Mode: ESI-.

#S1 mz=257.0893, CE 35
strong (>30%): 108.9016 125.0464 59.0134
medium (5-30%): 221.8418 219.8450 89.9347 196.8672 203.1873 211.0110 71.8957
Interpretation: Best ion formula, uncertain: C9H13N4O5-. The spectrum may be mixed. RT = 3.2 min

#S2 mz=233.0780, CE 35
strong (>30%): 59.0133 [C2H3O2-] 143.0456 [C5H7N2O3- (C3H6O3 lost)] 161.0602 115.0505 [C4H7N2O2-] 150.0006 149.9821 214.7978 150.0070 173.1091
Interpretation: Best ion formula, uncertain: C8H13N2O6-. The spectrum may be mixed. RT = 4.1 min

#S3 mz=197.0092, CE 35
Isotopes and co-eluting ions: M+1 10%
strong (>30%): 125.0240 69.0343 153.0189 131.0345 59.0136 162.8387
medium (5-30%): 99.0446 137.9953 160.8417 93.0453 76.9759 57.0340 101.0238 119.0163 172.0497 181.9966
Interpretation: Ion C8H5O6-, likely [M-H]- of C8H6O6; structure open. RT = 3.0 min

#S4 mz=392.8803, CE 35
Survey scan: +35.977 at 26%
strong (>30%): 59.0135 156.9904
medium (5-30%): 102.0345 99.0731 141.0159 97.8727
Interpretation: Unknown. RT = 9.6 min

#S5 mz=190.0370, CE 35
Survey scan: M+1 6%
strong (>30%): 112.0400 147.0309 190.0366 [C7H4N5O2- precursor] 119.0358 [C5H3N4- (C2HNO2 lost)]
medium (5-30%): 92.0249 [C4H2N3- (C3H2N2O2 lost)] 148.0147 66.0093 148.0212 87.0787 102.9585 69.0856
Interpretation: Ion C7H4N5O2-, likely [M-H]- of C7H5N5O2; structure open. RT = 2.1 min.
Structure candidates for C7H5N5O2 [M-H]-, most likely first: 2-amino-4-oxo-1H-pteridine-6-carbaldehyde, Nc1nc(=O)c2nc(C=O)cnc2[nH]1: 43% | 3,4-dihydro-1H-imidazo[1,2-a]purine-2,9-dione, O=c1[nH]c2[nH]c3nccn3c(=O)c2[nH]1: 8% | N-(4-oxo-3H-pteridin-2-yl)formamide, O=CNc1nc(O)c2nccnc2n1 (in silico): 3% | none of these: 46%

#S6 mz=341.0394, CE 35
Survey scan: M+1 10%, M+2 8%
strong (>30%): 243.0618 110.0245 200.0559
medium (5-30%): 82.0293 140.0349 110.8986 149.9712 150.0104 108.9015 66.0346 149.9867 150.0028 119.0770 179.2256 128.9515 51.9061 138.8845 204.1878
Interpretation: Neutral losses: H3PO4 to 243.0618. Ranked ion formulas (unconfirmed): C9H14N2O10P- 0.90. If right, neutral C9H15N2O10P, [M-H]-. Assuming C9H14N2O10P-: main product ions: 243.0618 C9H11N2O6-, 200.0559 C8H10NO5-, 140.0349 C6H6NO3-, 110.0245 C5H4NO2-, 82.0293 C4H4NO-, 66.0346 C4H4N-. RT = 2.6 min

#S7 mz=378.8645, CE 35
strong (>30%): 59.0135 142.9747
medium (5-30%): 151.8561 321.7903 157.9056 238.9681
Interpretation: Reads as inorganic or metal-containing ion. RT = 7.2 min

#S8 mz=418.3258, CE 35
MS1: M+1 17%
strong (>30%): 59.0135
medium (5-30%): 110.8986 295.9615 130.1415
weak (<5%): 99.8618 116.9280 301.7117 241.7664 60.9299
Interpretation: Best ion formula, uncertain: C23H45O6-. What was isolated is the M+1 isotope of that ion. RT = 1.6 min

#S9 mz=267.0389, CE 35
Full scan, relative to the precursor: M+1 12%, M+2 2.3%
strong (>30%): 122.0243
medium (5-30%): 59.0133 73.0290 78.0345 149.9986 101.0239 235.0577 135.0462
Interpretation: Ranked ion formulas (unconfirmed): C7H12N2O7P- 0.87. If right, neutral C7H13N2O7P, [M-H]-. Assuming C7H12N2O7P-: peaks explained: 122.0243 C6H4NO2-, 101.0239 C4H5O3-, 78.0345 C5H4N-, 73.0290 C3H5O2-, 59.0133 C2H3O2-. RT = 2.3 min

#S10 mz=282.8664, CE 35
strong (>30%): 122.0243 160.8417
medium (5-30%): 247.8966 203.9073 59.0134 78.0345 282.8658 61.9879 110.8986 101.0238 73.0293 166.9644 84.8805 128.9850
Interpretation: Not annotated. The spectrum may be mixed. RT = 2.3 min

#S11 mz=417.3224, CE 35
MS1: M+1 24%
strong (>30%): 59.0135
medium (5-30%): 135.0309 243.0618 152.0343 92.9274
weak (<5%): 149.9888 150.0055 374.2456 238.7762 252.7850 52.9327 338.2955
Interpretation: Ranked ion formulas (unconfirmed): C23H45O6- 0.50. RT = 2.5 min

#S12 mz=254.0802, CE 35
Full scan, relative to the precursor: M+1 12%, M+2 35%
strong (>30%): 88.0400 [C3H6NO2-] 218.1031 [C9H16NO5- (HCl lost)] 59.0136 [C2H3O2-] 146.0818 [C6H12NO3-]
medium (5-30%): 71.0499 [C4H7O-] 71.0134 [C3H3O2-] 61.9879 116.9281 192.0340
Interpretation: [M+Cl]- of C9H17NO5; best candidate, uncertain: pantothenic acid, CC(C)(CO)C(O)C(=O)NCCC(=O)O. RT = 3.0 min.
Structure candidates for C9H17NO5 [M+Cl]-, most likely first: pantothenic acid, CC(C)(CO)C(O)C(=O)NCCC(=O)O: 59% | CC(=O)OCC(C)(C)C(O)C(=O)NCO (in silico): 3% | none of these: 38%

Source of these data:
Organism or sample type: Vibrio cholerae
Mass spectrometer: Thermo Fusion Orbitrap
Material: bacterial cells
Strain: N16961 background
Method: hilic neg
Data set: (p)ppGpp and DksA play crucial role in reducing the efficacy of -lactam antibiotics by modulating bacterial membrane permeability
